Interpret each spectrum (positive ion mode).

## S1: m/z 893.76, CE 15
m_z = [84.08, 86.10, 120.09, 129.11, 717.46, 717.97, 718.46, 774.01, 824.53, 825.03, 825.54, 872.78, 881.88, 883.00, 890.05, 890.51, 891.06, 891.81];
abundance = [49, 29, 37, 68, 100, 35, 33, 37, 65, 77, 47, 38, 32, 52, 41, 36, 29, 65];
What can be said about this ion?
Likely multiply charged ion. Another ion of the same compound would help confirm this. The spectrum may be mixed. Eluted at 869 s.

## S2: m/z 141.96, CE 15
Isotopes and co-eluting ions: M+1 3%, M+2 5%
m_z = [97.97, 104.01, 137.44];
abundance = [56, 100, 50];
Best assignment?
Likely inorganic or metal-containing ion. This scan alone may not settle the call. Eluted at 6 s.

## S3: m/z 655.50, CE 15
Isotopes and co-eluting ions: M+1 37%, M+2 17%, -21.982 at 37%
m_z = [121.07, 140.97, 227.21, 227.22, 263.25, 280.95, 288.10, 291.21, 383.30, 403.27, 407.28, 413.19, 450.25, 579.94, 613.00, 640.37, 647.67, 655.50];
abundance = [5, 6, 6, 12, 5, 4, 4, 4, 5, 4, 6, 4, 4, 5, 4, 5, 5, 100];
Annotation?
Best ion formula, uncertain: C34H71O11+. This spectrum alone may not be enough to confirm it. Eluted at 788 s.

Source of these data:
Mass spectrometer: Waters SYNAPT G2-S
